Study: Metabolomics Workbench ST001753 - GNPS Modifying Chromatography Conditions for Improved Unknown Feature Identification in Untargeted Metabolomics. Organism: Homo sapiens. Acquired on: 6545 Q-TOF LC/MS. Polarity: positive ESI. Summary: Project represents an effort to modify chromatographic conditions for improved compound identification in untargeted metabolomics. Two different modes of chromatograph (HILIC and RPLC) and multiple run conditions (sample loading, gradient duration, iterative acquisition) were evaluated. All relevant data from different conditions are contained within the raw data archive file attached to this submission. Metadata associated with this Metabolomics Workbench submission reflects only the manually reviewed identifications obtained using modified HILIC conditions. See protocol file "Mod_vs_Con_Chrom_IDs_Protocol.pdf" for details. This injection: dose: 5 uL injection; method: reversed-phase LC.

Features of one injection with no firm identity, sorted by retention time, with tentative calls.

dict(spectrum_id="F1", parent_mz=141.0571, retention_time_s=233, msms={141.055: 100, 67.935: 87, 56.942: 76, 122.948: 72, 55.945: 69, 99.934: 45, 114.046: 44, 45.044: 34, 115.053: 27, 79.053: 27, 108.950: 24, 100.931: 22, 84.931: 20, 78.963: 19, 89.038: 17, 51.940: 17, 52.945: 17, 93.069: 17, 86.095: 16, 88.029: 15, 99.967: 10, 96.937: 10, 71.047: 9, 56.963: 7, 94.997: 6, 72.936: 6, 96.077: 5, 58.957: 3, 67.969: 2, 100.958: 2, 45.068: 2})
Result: Neutral losses: HCN to 114.046.

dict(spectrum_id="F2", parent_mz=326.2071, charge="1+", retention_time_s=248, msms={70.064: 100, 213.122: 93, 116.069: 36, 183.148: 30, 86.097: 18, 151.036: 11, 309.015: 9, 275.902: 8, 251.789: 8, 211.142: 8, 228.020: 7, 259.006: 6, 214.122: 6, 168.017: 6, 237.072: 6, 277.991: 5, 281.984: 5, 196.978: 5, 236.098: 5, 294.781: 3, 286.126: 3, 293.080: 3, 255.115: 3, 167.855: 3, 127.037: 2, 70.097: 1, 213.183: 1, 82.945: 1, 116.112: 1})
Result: By mass alone: 86.097 C5H12N+, 70.064 C4H8N+. Possible markers: 86.097 (leucine or isoleucine immonium), 70.064 (proline immonium).

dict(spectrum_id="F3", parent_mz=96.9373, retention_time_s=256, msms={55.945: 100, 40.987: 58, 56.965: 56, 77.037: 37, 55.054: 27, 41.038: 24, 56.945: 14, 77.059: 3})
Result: No annotation.

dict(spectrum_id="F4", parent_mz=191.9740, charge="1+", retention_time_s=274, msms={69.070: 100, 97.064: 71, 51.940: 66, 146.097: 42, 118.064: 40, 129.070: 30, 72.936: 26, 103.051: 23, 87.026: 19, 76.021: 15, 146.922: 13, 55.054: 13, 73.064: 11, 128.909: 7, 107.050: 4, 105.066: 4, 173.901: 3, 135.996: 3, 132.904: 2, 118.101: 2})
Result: No confident match or formula.

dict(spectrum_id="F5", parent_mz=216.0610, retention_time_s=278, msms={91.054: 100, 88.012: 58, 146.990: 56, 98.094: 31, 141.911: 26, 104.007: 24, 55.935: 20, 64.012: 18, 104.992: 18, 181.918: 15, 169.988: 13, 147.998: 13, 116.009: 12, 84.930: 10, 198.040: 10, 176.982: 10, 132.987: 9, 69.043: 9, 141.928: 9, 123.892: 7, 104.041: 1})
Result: Neutral losses: C5H8 to 147.998. By mass alone: 91.054 C7H7+. Possible markers: 91.054 (benzyl or tropylium).

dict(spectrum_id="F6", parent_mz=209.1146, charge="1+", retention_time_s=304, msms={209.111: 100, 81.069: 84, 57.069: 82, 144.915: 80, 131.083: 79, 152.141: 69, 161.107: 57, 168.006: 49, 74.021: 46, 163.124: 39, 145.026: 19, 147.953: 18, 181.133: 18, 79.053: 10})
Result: By mass alone: 81.069 C6H9+, 57.069 C4H9+.

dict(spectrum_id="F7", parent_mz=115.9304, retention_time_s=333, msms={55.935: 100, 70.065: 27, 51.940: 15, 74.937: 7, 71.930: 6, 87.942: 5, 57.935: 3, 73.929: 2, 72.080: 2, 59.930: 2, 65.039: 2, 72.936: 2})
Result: Reads as inorganic or metal-containing ion. Estimated probability 0.80.

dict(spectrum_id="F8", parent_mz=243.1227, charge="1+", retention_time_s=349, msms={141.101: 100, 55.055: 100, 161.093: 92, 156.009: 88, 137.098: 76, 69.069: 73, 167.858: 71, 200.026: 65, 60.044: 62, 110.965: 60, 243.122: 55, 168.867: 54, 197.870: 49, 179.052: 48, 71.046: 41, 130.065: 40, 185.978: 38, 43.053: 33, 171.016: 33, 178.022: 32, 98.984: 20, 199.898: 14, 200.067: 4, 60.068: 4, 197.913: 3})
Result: By mass alone: 130.065 C9H8N+, 69.069 C5H9+, 60.044 C2H6NO+, 55.055 C4H7+. Possible markers: 130.065 (indole methylene).

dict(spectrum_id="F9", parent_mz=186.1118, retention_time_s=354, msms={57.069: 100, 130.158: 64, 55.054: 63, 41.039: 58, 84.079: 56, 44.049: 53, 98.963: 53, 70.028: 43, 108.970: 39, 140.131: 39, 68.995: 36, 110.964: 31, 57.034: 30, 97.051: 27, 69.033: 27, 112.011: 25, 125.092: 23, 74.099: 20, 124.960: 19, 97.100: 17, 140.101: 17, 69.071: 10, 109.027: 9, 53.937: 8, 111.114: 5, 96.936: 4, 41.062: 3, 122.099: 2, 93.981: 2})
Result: Best ion formula, uncertain: C9H16NO3+.

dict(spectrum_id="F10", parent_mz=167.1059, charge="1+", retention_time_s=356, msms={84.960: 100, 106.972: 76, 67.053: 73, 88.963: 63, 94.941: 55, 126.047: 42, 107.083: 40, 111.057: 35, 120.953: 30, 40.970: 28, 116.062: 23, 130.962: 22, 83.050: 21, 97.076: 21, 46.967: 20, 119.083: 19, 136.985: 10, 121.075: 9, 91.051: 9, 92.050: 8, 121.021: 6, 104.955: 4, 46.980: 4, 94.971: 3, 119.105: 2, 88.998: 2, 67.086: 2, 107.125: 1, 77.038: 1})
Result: Composition C10H15O2+; not identified further. A better scan would help confirm this. Some main peaks are unassigned, so the spectrum may be mixed.

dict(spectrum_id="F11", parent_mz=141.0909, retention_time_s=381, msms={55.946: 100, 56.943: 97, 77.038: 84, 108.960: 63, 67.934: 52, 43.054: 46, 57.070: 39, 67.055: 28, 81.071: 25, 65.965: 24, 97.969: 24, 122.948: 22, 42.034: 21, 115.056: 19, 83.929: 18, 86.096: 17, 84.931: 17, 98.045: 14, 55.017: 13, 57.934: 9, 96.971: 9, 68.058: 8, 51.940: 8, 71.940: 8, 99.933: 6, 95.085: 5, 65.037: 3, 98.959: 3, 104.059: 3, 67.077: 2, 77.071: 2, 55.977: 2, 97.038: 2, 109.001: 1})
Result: By mass alone: 67.055 C5H7+, 57.070 C4H9+, 55.017 C3H3O+, 43.054 C3H7+.

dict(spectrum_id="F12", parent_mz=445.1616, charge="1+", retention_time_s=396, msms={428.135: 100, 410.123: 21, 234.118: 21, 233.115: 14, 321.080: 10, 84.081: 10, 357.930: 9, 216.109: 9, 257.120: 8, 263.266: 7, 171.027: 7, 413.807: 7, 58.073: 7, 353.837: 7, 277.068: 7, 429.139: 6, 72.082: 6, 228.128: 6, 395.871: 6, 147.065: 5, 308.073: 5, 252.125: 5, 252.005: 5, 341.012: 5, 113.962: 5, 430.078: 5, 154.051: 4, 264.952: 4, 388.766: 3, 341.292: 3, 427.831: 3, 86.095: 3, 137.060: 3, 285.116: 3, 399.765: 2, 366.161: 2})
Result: Tentative formulas, best first: C17H30N2NaO8S+, score 0.17. Neutral losses: NH3 to 428.135, H2O + NH3 to 410.123. By mass alone: 84.081 C5H10N+, 72.082 C4H10N+.

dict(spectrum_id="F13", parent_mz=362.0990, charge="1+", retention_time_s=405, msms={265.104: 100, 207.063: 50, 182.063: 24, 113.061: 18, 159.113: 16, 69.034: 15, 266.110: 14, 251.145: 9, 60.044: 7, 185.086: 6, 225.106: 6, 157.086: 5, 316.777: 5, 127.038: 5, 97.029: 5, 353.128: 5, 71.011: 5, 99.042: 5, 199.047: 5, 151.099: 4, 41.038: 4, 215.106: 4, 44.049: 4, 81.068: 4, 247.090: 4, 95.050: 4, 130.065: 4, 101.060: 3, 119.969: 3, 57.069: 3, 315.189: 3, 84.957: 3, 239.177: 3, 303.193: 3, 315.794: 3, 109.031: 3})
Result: By mass alone: 69.034 C4H5O+, 60.044 C2H6NO+.

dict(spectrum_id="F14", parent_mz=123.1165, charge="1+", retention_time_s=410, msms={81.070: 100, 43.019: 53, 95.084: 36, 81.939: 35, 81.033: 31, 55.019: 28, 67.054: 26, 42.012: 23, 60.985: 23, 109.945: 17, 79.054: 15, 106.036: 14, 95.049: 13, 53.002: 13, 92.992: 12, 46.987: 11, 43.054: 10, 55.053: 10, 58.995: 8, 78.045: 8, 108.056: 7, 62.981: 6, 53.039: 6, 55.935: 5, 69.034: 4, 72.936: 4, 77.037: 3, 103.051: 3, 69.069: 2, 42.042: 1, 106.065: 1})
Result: Composition C9H15+; not identified further.

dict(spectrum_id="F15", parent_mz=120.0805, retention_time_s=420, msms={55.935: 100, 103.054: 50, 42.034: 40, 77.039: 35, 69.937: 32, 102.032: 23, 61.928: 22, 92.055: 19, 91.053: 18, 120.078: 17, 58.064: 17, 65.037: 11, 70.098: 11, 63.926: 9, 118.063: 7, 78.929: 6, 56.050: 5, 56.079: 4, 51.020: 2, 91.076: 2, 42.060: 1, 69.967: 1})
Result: Composition C8H10N+; not identified further. Some main peaks are unassigned, so the spectrum may be mixed.

dict(spectrum_id="F16", parent_mz=351.2641, charge="1+", retention_time_s=439, msms={219.175: (100, "C15H23O+"), 133.097: (49, "C5H13N2O2+"), 205.098: 17, 125.055: 16, 207.071: 13, 294.091: 12, 86.096: (11, "C5H12N+"), 292.030: 11, 147.041: 11, 115.086: (10, "C5H11N2O+"), 305.132: 8, 278.953: 8, 300.849: 8, 43.019: (8, "C2H3O+"), 234.104: 8, 289.914: 7, 320.093: 7, 179.120: 7, 97.065: (7, "C6H9O+"), 314.998: 7, 333.195: 7, 220.176: 6, 305.005: 6, 83.083: 5, 285.893: 5, 84.960: 5, 230.154: 5, 206.079: 5, 294.014: 5, 131.084: 5, 255.139: 4, 197.093: 4, 175.947: 4, 165.091: 3, 305.180: 3, 214.119: 3})
Result: Ion C20H35N2O3+, likely [M+H]+ of C20H34N2O3; structure open. Estimated probability 0.74.
